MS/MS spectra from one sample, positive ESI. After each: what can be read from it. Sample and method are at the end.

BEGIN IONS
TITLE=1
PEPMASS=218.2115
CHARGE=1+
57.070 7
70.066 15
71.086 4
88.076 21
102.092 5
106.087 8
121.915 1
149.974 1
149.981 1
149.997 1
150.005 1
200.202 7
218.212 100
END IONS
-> Tentatively 2-[2-hydroxyethyl(octyl)amino]ethanol, CCCCCCCCN(CCO)CCO (C12H27NO2, [M+H]+). Class: Organonitrogen compounds. Estimated probability 0.59. Observed at 123 s. Energy setting: 35.
Assigned peaks: 57.070: C4H9+; 70.066: C4H8N+; 71.086: C5H11+; 88.076: C4H10NO+; 102.092: C5H12NO+; 106.087: C4H12NO2+; 200.202: C12H26NO+ (loss of H2O); 218.212: C12H28NO2+ (precursor)
Candidates, with the chance of each: 59% 2-[2-hydroxyethyl(octyl)amino]ethanol, CCCCCCCCN(CCO)CCO as [M+H]+; 7% Dodecanoic acid, CCCCCCCCCCCC(=O)O as [M+NH4]+; 34% not listed

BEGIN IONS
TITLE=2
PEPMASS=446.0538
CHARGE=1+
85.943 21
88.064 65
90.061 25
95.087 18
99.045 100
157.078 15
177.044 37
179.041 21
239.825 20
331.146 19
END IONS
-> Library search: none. No formula scored well. Observed at 130 s. Energy setting: 35.

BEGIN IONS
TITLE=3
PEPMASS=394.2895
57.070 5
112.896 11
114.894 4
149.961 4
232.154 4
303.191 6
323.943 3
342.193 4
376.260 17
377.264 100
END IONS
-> Best ion formula, uncertain: C21H37N4O3+. The selected precursor is its M+1 isotope peak. Observed at 131 s. Energy setting: 35.

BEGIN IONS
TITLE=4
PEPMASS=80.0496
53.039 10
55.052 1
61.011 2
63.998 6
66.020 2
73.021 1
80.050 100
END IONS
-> Composition C5H6N+; not identified further. This scan alone may not settle the call. Observed at 121 s. Energy setting: 35.

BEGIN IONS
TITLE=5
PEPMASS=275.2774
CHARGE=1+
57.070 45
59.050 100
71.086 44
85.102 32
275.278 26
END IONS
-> Composition C16H36NO2+; not identified further. The selected precursor is its M+1 isotope peak. Estimated probability 0.93. The spectrum may be mixed. Observed at 121 s. Energy setting: 35.

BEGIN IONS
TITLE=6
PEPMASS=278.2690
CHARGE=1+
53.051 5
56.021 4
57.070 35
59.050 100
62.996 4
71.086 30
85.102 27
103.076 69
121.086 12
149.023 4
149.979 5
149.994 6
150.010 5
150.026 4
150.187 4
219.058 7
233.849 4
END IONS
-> [M+NH4]+ of C15H32O3; a weak lead is 1-[2-(2-methoxyethoxy)ethoxy]decane, CCCCCCCCCCOCCOCCOC or something close to it. Class: Organooxygen compounds. Estimated probability 0.52. Observed at 125 s. Energy setting: 35.
Assigned peaks: 57.070: C4H9+; 59.050: C3H7O+; 71.086: C5H11+; 85.102: C6H13+; 103.076: C5H11O2+; 121.086: C5H13O3+
Candidates for C15H32O3 [M+NH4]+, with the chance of each: 52% 1-[2-(2-methoxyethoxy)ethoxy]decane, CCCCCCCCCCOCCOCCOC; 4% 2-(1-decoxypropan-2-yloxy)ethanol, CCCCCCCCCCOCC(C)OCCO; 44% not listed

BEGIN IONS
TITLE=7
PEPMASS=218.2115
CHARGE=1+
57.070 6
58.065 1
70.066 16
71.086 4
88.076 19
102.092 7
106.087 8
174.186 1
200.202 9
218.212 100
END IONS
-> Tentatively 2-[2-hydroxyethyl(octyl)amino]ethanol, CCCCCCCCN(CCO)CCO (C12H27NO2, [M+H]+). Class: Organonitrogen compounds. Estimated probability 0.60. Observed at 127 s. Energy setting: 35.
Assigned peaks: 57.070: C4H9+; 70.066: C4H8N+; 71.086: C5H11+; 88.076: C4H10NO+; 102.092: C5H12NO+; 106.087: C4H12NO2+; 174.186: C10H24NO+ (loss of C2H4O); 200.202: C12H26NO+ (loss of H2O); 218.212: C12H28NO2+ (precursor)
Candidates, with the chance of each: 60% 2-[2-hydroxyethyl(octyl)amino]ethanol, CCCCCCCCN(CCO)CCO as [M+H]+; 7% Dodecanoic acid, CCCCCCCCCCCC(=O)O as [M+NH4]+; 33% not listed

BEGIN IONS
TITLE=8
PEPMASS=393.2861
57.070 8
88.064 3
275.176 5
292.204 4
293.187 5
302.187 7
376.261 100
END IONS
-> [M+NH4]+ of C21H33N3O3; a weak lead is CC(C)(C)C(=O)Nc1cc(NC(=O)C(C)(C)C)cc(NC(=O)C(C)(C)C)c1 or something close to it. Class: Benzene and substituted derivatives. Estimated probability 0.51. The spectrum may be mixed. Observed at 122 s. Energy setting: 35.
Assigned peaks: 57.070: C4H9+; 275.176: C16H23N2O2+; 292.204: C16H26N3O2+; 293.187: C16H25N2O3+; 376.261: C21H34N3O3+ (loss of NH3)
Candidates for C21H33N3O3 [M+NH4]+, with the chance of each: 36% CC(C)(C)C(=O)Nc1cc(NC(=O)C(C)(C)C)cc(NC(=O)C(C)(C)C)c1; 64% not listed

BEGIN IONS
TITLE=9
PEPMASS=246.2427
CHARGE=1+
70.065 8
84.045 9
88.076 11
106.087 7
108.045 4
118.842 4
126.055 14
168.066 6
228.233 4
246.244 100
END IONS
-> Composition C14H32NO2+; not identified further. Observed at 127 s. Energy setting: 35.

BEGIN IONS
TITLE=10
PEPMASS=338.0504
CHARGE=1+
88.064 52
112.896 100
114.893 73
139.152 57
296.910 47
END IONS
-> Likely inorganic or metal-containing ion. Estimated probability 0.65. Observed at 129 s. Energy setting: 35.

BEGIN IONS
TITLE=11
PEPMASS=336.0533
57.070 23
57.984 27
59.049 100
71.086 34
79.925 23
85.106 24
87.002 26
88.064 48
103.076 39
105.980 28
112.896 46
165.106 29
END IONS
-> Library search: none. No formula scored well. Observed at 121 s. Energy setting: 35.

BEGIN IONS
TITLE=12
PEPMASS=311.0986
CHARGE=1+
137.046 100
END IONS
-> Best ion formula, uncertain: C12H15N4O6+. Estimated probability 0.52. Observed at 133 s. Energy setting: 35.
Assigned peaks: 137.046: C5H5N4O+
Candidates for C12H14N4O6 [M+H]+, with the chance of each: 14% CC(=O)OCC1OC(n2cnc3c(=O)[nH]cnc32)C(O)C1O; 4% O=C(O)CCC1OC(n2cnc3c(=O)[nH]cnc32)C(O)C1O; 82% not listed

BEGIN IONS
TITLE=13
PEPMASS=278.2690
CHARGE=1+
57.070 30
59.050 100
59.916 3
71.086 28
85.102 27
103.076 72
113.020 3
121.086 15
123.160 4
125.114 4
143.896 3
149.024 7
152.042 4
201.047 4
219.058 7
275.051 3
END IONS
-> [M+NH4]+ of C15H32O3; a weak lead is 1-[2-(2-methoxyethoxy)ethoxy]decane, CCCCCCCCCCOCCOCCOC or something close to it. Class: Organooxygen compounds. Estimated probability 0.52. Observed at 130 s. Energy setting: 35.
Assigned peaks: 57.070: C4H9+; 59.050: C3H7O+; 71.086: C5H11+; 85.102: C6H13+; 103.076: C5H11O2+; 121.086: C5H13O3+
Candidates for C15H32O3 [M+NH4]+, with the chance of each: 52% 1-[2-(2-methoxyethoxy)ethoxy]decane, CCCCCCCCCCOCCOCCOC; 4% 2-(1-decoxypropan-2-yloxy)ethanol, CCCCCCCCCCOCC(C)OCCO; 44% not listed

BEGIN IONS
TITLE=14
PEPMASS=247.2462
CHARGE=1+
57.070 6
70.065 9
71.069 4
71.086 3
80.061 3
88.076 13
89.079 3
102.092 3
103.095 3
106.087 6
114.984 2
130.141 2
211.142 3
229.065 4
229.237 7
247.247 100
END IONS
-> Composition C14H32NO2+; not identified further. The selected precursor is its M+1 isotope peak. Estimated probability 0.91. Observed at 122 s. Energy setting: 35.

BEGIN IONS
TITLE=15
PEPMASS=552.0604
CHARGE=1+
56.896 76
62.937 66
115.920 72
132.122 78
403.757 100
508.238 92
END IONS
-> Likely inorganic or metal-containing ion. Estimated probability 0.65. Observed at 131 s. Energy setting: 35.

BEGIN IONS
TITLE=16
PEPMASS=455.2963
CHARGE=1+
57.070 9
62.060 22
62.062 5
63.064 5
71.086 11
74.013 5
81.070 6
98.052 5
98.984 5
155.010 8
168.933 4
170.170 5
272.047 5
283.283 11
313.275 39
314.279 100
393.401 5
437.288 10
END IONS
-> Composition C21H45NO7P+; not identified further. The selected precursor is its M+1 isotope peak. Observed at 129 s. Energy setting: 35.

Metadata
Sample origin: Vibrio cholerae
MS platform: Thermo Fusion Orbitrap
Material: bacterial cells
Strain: N16961 background
Method: hilic pos
This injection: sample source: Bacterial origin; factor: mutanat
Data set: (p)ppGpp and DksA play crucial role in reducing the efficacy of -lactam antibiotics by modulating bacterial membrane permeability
